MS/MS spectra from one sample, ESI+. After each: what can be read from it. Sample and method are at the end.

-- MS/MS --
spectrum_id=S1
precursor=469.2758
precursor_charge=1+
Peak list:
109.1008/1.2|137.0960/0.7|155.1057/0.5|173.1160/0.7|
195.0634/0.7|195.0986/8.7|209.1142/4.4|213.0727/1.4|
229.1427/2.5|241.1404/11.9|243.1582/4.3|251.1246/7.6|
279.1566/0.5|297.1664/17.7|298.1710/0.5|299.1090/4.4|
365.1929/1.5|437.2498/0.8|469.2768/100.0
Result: Best ion formula, uncertain: C23H42NaO8+. Retention 531 s.
Annotated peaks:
  m/z 469.2768 precursor
  m/z 437.2498 C22H38NaO7+ loss of CH4O
  m/z 365.1929 C18H30NaO6+
  m/z 299.1090 C12H20NaO7+
  m/z 297.1664 C14H26NaO5+
  m/z 251.1246 C12H20NaO4+
  m/z 243.1582 C13H23O4+
  m/z 241.1404 C11H22NaO4+
  m/z 229.1427 C12H21O4+
  m/z 213.0727 C8H14NaO5+
  m/z 209.1142 C10H18NaO3+
  m/z 195.0986 C9H16NaO3+
  m/z 195.0634 C10H11O4+
  m/z 173.1160 C9H17O3+
  m/z 109.1008 C8H13+

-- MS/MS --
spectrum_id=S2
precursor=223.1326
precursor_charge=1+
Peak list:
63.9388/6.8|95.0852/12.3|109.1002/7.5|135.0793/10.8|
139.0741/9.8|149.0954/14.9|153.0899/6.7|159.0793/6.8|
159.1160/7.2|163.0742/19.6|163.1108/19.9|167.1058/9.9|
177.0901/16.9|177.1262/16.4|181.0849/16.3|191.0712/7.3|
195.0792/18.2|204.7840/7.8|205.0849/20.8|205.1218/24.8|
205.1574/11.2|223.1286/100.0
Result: Mass differences fit H2O to 205.1218, CH2O2 to 177.1262, C2H6O to 177.0901, C2H4O2 to 163.1108. Fragments with one fitting formula: 163.1108 C11H15O+, 159.1160 C12H15+, 149.0954 C10H13O+, 95.0852 C7H11+. Retention 906 s.

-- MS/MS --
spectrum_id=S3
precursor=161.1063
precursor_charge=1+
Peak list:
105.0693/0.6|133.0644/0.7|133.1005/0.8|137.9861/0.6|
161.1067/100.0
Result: Ion formula C10H13N2+; adduct and structure open. A better scan would help confirm this. Retention 192 s.

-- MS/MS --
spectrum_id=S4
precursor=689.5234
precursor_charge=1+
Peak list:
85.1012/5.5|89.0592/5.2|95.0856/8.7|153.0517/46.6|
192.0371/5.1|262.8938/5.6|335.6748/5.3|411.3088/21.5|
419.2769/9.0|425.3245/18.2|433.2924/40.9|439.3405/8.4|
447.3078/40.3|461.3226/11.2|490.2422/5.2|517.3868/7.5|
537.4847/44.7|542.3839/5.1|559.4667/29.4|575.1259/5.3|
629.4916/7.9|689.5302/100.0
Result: Fragments with one fitting formula: 89.0592 C4H9O2+, 85.1012 C6H13+. Retention 813 s.

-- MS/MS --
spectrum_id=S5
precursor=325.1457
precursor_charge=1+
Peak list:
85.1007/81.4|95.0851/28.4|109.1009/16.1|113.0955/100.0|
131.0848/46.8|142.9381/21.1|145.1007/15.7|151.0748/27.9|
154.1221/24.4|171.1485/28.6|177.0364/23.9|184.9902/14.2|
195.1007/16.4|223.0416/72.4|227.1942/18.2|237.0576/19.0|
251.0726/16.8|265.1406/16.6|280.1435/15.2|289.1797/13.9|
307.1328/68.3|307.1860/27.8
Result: Fragments with one fitting formula: 171.1485 C9H19N2O+, 151.0748 C9H11O2+, 145.1007 C11H13+, 131.0848 C10H11+, 113.0955 C7H13O+, 109.1009 C8H13+, 95.0851 C7H11+, 85.1007 C6H13+. Retention 376 s.

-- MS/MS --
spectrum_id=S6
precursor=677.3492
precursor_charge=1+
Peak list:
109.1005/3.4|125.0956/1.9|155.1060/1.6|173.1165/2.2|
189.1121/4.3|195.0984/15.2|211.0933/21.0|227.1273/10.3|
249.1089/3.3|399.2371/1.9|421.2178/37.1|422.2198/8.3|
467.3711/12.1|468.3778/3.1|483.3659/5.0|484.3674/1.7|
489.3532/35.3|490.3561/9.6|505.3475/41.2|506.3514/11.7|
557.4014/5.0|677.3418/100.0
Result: Fragments with one fitting formula: 173.1165 C9H17O3+, 109.1005 C8H13+. Retention 679 s.

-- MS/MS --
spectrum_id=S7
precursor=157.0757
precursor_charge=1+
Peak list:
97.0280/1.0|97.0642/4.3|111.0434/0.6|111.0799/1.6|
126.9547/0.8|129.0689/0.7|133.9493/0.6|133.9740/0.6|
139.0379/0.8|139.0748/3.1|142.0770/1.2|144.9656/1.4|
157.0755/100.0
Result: Fragments with one fitting formula: 129.0689 C10H9+. Retention 118 s.

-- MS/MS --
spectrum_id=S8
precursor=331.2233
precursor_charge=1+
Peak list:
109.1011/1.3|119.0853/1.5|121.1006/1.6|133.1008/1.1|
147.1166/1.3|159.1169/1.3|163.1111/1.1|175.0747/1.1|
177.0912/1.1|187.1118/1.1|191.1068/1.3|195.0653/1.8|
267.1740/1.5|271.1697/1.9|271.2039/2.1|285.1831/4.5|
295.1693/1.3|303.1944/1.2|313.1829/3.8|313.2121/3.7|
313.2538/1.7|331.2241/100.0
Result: Ion formula C19H32NaO3+; adduct and structure open. Another ion of the same compound would help confirm this. Retention 538 s.

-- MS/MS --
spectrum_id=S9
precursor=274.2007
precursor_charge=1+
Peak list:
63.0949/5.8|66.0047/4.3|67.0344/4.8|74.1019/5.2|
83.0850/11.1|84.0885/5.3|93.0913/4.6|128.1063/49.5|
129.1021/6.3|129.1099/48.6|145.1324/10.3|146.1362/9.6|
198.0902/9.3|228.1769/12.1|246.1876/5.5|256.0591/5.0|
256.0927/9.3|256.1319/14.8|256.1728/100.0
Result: Fragments with one fitting formula: 128.1063 C7H14NO+, 83.0850 C6H11+. Retention 194 s.

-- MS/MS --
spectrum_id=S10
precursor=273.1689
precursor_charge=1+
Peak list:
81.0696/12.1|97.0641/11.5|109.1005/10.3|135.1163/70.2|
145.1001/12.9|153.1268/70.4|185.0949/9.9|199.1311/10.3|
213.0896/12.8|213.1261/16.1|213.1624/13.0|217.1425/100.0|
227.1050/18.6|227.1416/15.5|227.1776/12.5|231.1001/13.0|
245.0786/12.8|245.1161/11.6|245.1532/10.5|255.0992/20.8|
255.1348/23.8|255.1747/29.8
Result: Fragments with one fitting formula: 153.1268 C10H17O+, 135.1163 C10H15+, 109.1005 C8H13+, 97.0641 C6H9O+, 81.0696 C6H9+. Formula candidates: C14H25O5+ (37% of fragment height). Retention 341 s.

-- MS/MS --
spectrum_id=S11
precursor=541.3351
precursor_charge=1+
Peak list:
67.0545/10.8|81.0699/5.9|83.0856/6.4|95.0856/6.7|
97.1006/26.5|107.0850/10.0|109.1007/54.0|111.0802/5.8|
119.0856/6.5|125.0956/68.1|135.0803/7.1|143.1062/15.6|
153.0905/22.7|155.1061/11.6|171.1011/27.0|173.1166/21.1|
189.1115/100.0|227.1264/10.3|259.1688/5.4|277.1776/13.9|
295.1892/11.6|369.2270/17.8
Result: Formula candidates: C29H49O9+ (84% of fragment height). If C29H49O9+: fragments: 295.1892 C17H27O4+, 277.1776 C17H25O3+, 259.1688 C17H23O2+, 227.1264 C12H19O4+, 189.1115 C9H17O4+, 173.1166 C9H17O3+, 171.1011 C9H15O3+, 155.1061 C9H15O2+, 153.0905 C9H13O2+, 143.1062 C8H15O2+, 135.0803 C9H11O+, 125.0956 C8H13O+, 119.0856 C9H11+, 111.0802 C7H11O+, 109.1007 C8H13+, 107.0850 C8H11+, 97.1006 C7H13+, 95.0856 C7H11+, 83.0856 C6H11+, 81.0699 C6H9+, 67.0545 C5H7+. Retention 531 s.

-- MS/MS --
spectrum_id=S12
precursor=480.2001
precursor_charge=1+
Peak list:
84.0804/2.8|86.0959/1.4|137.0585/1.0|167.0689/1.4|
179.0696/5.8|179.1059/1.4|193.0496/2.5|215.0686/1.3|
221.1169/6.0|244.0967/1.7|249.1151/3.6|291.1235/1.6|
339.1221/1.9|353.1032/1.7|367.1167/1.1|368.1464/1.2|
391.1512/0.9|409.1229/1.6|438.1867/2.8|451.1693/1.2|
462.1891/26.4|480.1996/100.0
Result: Likely formula C27H29NO7 ([M+H]+, ion C27H30NO7+). Retention 409 s.
Annotated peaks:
  m/z 480.1996 precursor
  m/z 462.1891 C27H28NO6+ loss of H2O
  m/z 367.1167 C21H19O6+
  m/z 339.1221 C20H19O5+
  m/z 244.0967 C14H14NO3+
  m/z 221.1169 C13H17O3+
  m/z 215.0686 C13H11O3+
  m/z 193.0496 C10H9O4+
  m/z 179.1059 C11H15O2+
  m/z 179.0696 C10H11O3+
  m/z 167.0689 C9H11O3+
  m/z 86.0959 C5H12N+
  m/z 84.0804 C5H10N+

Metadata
Source given for the study: environmental samples
MS platform: LTQ Orbitrap Elite
Run details: material: sea spray aerosol on filter
Project: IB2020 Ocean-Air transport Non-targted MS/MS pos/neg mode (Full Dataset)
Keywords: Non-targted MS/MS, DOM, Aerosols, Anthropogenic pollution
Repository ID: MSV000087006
